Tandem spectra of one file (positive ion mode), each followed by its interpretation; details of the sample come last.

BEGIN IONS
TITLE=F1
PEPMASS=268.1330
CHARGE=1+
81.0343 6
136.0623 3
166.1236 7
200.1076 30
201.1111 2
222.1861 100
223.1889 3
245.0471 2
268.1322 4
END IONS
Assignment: Best ion formula, uncertain: C17H18NO2+. This ion alone may not settle the call. Some main peaks are unassigned, so the spectrum may be mixed. RT 788 s.

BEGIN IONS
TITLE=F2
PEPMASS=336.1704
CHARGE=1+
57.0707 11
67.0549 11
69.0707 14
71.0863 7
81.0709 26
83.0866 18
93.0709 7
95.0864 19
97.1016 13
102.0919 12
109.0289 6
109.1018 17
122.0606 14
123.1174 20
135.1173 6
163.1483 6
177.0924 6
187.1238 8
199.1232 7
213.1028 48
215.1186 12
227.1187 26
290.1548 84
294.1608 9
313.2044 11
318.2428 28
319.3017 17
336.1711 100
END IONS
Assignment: Mass differences fit C2H2O to 294.1608. Fragments with one fitting formula: 163.1483 C12H19+, 135.1173 C10H15+, 123.1174 C9H15+, 122.0606 C7H8NO+, 109.1018 C8H13+, 109.0289 C6H5O2+, 102.0919 C5H12NO+, 97.1016 C7H13+, 95.0864 C7H11+, 93.0709 C7H9+, 81.0709 C6H9+, 71.0863 C5H11+, 69.0707 C5H9+, 67.0549 C5H7+, 57.0707 C4H9+. Formula: undetermined. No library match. RT 788 s.

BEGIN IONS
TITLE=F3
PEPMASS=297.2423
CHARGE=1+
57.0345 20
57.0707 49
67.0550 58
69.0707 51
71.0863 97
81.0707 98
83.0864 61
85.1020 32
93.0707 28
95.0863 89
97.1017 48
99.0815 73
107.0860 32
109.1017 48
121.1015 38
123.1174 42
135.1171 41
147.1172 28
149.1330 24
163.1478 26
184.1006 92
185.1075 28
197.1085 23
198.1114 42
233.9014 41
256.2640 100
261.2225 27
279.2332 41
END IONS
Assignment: Ion formula C18H33O3+; adduct and structure open. (p = 1.00). RT 789 s.
Assigned peaks: m/z 57.0345 C3H5O+ | m/z 57.0707 C4H9+ | m/z 67.0550 C5H7+ | m/z 69.0707 C5H9+ | m/z 71.0863 C5H11+ | m/z 81.0707 C6H9+ | m/z 83.0864 C6H11+ | m/z 85.1020 C6H13+ | m/z 93.0707 C7H9+ | m/z 95.0863 C7H11+ | m/z 97.1017 C7H13+ | m/z 99.0815 C6H11O+ | m/z 107.0860 C8H11+ | m/z 109.1017 C8H13+ | m/z 121.1015 C9H13+ | m/z 123.1174 C9H15+ | m/z 135.1171 C10H15+ | m/z 147.1172 C11H15+ | m/z 149.1330 C11H17+ | m/z 261.2225 C18H29O+ (2 H2O lost) | m/z 279.2332 C18H31O2+ (H2O lost)

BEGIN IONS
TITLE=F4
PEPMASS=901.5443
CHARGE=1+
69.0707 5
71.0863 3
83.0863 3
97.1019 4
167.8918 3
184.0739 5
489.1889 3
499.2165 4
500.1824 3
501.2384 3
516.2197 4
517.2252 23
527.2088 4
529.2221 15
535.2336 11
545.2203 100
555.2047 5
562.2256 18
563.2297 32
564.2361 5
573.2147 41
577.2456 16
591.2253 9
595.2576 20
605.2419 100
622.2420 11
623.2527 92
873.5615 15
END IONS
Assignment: Best ion formula, uncertain: C55H73N4O7+. (p = 0.64). RT 790 s.
Assigned peaks: m/z 69.0707 C5H9+ | m/z 97.1019 C7H13+ | m/z 529.2221 C30H31N3O6+• | m/z 535.2336 C29H33N3O7+• | m/z 545.2203 C33H29N4O4+ | m/z 562.2256 C35H32NO6+ | m/z 563.2297 C33H31N4O5+ | m/z 573.2147 C34H29N4O5+ | m/z 577.2456 C34H33N4O5+ | m/z 591.2253 C34H31N4O6+ | m/z 595.2576 C34H35N4O6+ | m/z 605.2419 C35H33N4O6+ | m/z 623.2527 C35H35N4O7+
Structure candidates for C55H72N4O7 [M+H]+, most likely first: C=Cc1c(C)c2cc3nc(c4c5[nH]c(cc6nc(cc1[nH]2)C(C=O)=C6CC)c(C)c5C(=O)C4(O)C(=O)OC)C(CCC(=O)OCC=C(C)CCCC(C)CCCC(C)CCCC(C)C)C3C (43%) | none of these (57%)

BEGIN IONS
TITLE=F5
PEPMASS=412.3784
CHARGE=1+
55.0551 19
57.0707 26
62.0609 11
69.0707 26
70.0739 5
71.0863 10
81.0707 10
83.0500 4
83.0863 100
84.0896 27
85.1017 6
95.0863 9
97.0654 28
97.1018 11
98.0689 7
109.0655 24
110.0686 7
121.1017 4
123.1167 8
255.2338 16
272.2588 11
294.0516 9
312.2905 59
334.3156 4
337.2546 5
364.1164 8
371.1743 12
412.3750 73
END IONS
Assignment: Formula candidates: C25H50NO3+ (77% of fragment height). If right, neutral C25H49NO3, [M+H]+. Assuming C25H50NO3+: main product ions: 312.2905 C19H38NO2+, 272.2588 C16H34NO2+, 255.2338 C16H31O2+, 123.1167 C9H15+, 109.0655 C7H9O+, 97.1018 C7H13+, 97.0654 C6H9O+, 95.0863 C7H11+, 85.1017 C6H13+, 83.0863 C6H11+, 81.0707 C6H9+, 71.0863 C5H11+, 69.0707 C5H9+, 62.0609 C2H8NO+, 57.0707 C4H9+, 55.0551 C4H7+. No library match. RT 790 s.

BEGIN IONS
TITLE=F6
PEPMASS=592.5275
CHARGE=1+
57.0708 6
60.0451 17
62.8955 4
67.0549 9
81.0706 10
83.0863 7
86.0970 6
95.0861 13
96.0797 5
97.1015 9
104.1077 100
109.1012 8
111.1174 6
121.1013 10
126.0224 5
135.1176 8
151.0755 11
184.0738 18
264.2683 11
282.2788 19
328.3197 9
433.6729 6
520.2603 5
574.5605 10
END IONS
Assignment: Probably Cer 35:0;O3, C35H71NO4, as [M+Na]+. This ion alone may not settle the call. (p = 0.89). RT 791 s.
Assigned peaks: m/z 57.0708 C4H9+ | m/z 60.0451 C2H6NO+ | m/z 67.0549 C5H7+ | m/z 81.0706 C6H9+ | m/z 83.0863 C6H11+ | m/z 86.0970 C5H12N+ | m/z 95.0861 C7H11+ | m/z 96.0797 C4H11NNa+ | m/z 97.1015 C7H13+ | m/z 104.1077 C5H14NO+ | m/z 109.1012 C8H13+ | m/z 111.1174 C8H15+ | m/z 121.1013 C9H13+ | m/z 135.1176 C10H15+ | m/z 151.0755 C9H11O2+ | m/z 264.2683 C16H35NNa+

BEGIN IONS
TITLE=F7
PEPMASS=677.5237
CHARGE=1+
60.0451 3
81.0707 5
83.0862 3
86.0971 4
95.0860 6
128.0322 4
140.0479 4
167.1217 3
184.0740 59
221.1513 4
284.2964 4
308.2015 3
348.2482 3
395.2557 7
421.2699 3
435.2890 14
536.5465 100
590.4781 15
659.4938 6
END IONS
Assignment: Fragments with one fitting formula: 95.0860 C7H11+, 81.0707 C6H9+. Formula: undetermined. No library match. RT 791 s.

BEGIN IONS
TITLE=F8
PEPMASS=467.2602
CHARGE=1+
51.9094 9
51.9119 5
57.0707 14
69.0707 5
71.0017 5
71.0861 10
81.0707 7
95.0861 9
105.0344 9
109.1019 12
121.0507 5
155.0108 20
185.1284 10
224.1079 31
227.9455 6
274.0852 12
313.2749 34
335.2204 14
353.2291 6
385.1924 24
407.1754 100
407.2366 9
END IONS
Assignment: Mass differences fit C5H8O4 to 335.2204. Fragments with one fitting formula: 109.1019 C8H13+, 95.0861 C7H11+, 81.0707 C6H9+, 71.0861 C5H11+, 69.0707 C5H9+, 57.0707 C4H9+. Formula: undetermined. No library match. RT 791 s.

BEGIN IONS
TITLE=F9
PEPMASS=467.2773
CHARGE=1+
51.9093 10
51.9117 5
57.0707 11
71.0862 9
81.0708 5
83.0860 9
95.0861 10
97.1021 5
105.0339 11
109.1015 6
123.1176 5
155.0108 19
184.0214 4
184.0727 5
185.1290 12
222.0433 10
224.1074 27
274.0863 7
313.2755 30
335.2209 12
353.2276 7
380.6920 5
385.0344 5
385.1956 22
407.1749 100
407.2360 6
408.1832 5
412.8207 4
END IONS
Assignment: Best ion formula, uncertain: C22H44O8P+. This ion alone may not settle the call. RT 791 s.

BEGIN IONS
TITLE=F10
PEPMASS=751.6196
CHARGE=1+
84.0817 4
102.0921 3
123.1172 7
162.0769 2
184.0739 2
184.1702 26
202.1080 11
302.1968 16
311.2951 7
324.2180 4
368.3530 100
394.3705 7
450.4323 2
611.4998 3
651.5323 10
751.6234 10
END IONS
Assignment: Fragments with one fitting formula: 123.1172 C9H15+. Formula candidates: C44H83N2O7+ (92% of fragment height). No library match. RT 791 s.

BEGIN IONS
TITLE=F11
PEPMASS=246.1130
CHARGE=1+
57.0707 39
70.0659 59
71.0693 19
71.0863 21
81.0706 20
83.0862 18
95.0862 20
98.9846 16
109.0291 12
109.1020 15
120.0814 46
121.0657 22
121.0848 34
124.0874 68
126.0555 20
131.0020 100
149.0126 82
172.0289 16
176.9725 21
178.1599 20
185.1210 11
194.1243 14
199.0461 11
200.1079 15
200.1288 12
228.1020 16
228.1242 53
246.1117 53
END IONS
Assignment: Best ion formula, uncertain: C14H16NO3+. RT 791 s.

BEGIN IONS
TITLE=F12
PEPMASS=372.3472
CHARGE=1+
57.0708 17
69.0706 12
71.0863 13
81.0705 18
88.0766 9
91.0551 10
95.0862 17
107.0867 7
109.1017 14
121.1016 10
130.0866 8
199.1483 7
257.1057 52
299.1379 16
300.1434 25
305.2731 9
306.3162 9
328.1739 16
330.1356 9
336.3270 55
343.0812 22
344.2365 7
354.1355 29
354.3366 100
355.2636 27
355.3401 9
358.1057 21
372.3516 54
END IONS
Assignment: Ion formula C22H46NO3+; adduct and structure open. RT 792 s.

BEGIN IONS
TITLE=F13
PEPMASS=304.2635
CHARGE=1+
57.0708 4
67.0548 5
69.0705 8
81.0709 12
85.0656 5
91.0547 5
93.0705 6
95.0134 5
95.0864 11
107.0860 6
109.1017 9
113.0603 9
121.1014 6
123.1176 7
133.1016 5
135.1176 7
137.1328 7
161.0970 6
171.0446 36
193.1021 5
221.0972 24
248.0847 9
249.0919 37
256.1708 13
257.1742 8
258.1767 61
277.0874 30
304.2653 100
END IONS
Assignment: Best ion formula, uncertain: C20H34NO+. Some main peaks are unassigned, so the spectrum may be mixed. RT 792 s.

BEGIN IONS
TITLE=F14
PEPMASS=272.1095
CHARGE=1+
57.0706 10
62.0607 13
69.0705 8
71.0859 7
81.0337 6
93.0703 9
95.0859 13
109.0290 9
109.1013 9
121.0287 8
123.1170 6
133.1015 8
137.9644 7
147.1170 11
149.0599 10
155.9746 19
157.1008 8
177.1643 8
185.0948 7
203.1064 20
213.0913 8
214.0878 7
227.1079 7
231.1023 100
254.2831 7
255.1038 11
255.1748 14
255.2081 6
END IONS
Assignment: Fragments with one fitting formula: 147.1170 C11H15+, 133.1015 C10H13+, 95.0859 C7H11+, 93.0703 C7H9+, 81.0337 C5H5O+, 71.0859 C5H11+, 69.0705 C5H9+, 62.0607 C2H8NO+, 57.0706 C4H9+. Formula: undetermined. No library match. RT 793 s.

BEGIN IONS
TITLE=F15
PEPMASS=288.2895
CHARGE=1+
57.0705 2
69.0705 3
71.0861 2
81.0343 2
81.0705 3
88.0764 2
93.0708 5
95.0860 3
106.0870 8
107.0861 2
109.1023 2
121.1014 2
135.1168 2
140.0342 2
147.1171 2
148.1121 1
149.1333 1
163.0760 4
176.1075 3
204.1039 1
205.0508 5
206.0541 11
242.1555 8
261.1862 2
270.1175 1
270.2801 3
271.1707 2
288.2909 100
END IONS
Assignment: Ion formula C17H38NO2+; adduct and structure open. RT 793 s.

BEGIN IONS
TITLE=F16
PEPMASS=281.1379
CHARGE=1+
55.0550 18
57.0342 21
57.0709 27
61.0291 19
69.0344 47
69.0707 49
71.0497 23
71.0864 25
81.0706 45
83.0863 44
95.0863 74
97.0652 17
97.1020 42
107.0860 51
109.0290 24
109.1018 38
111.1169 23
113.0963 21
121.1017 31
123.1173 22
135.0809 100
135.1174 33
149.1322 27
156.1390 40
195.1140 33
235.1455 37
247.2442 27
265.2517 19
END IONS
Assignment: Mass differences fit C6H10O4 to 135.0809. Fragments with one fitting formula: 135.1174 C10H15+, 135.0809 C9H11O+, 123.1173 C9H15+, 121.1017 C9H13+, 113.0963 C7H13O+, 111.1169 C8H15+, 109.1018 C8H13+, 109.0290 C6H5O2+, 107.0860 C8H11+, 97.1020 C7H13+, 97.0652 C6H9O+, 95.0863 C7H11+, 83.0863 C6H11+, 81.0706 C6H9+, 71.0864 C5H11+, 71.0497 C4H7O+, 69.0707 C5H9+, 69.0344 C4H5O+, 61.0291 C2H5O2+, 57.0342 C3H5O+, 55.0550 C4H7+. Formula: undetermined. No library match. RT 794 s.

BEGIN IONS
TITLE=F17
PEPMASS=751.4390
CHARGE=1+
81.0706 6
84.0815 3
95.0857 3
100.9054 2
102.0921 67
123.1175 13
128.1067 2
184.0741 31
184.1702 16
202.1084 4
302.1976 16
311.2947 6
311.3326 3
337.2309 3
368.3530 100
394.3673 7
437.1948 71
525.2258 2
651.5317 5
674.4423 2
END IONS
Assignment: Fragments with one fitting formula: 123.1175 C9H15+, 102.0921 C5H12NO+, 81.0706 C6H9+. Formula: undetermined. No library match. RT 796 s.

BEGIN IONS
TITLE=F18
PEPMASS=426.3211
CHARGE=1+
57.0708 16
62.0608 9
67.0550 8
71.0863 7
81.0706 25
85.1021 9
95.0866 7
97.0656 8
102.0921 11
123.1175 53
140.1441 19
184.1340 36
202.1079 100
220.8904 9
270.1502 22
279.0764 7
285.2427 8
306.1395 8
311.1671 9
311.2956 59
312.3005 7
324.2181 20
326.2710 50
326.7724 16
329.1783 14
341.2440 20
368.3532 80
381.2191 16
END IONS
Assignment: Best ion formula, uncertain: C24H44NO5+. (p = 0.68). RT 796 s.
Assigned peaks: m/z 57.0708 C4H9+ | m/z 62.0608 C2H8NO+ | m/z 67.0550 C5H7+ | m/z 71.0863 C5H11+ | m/z 81.0706 C6H9+ | m/z 85.1021 C6H13+ | m/z 95.0866 C7H11+ | m/z 97.0656 C6H9O+ | m/z 102.0921 C5H12NO+ | m/z 123.1175 C9H15+ | m/z 140.1441 C9H18N+ | m/z 184.1340 C10H18NO2+ | m/z 202.1079 C9H16NO4+ | m/z 285.2427 C17H33O3+ | m/z 311.2956 C20H39O2+ | m/z 324.2181 C18H30NO4+ | m/z 326.2710 C19H36NO3+

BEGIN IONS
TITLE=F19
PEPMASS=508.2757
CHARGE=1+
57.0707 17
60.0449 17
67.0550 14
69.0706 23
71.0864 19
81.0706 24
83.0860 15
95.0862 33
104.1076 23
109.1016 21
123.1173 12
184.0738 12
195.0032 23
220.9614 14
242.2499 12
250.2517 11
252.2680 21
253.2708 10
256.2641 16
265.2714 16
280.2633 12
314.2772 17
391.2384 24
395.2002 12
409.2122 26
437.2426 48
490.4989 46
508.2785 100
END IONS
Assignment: Fragments with one fitting formula: 123.1173 C9H15+, 109.1016 C8H13+, 104.1076 C5H14NO+, 95.0862 C7H11+, 83.0860 C6H11+, 81.0706 C6H9+, 71.0864 C5H11+, 69.0706 C5H9+, 67.0550 C5H7+, 60.0449 C2H6NO+, 57.0707 C4H9+. Formula: undetermined. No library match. RT 796 s.

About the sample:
Source given for the study: cereal vinegar sediment (food)
Mass spectrometer: Q Exactive HF-X
Study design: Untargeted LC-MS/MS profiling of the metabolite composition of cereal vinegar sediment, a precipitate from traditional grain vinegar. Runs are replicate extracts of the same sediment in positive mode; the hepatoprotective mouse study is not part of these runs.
Preparation in this study: 100 mg sediment extracted with 80% methanol containing 2-chlorophenylalanine, bead grinding, ultrasonication, centrifugation, 0.22 um filtration. Vanquish UHPLC, HSS T3 column, Q Exactive HF-X, positive mode, DDA HCD.
Extract: 80% methanol
Method: positive mode, HSS T3, Q Exactive HF-X
Material: cereal vinegar sediment
Data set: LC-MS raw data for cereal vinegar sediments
Keywords: cereal vinegar sediment, LC-MS
MassIVE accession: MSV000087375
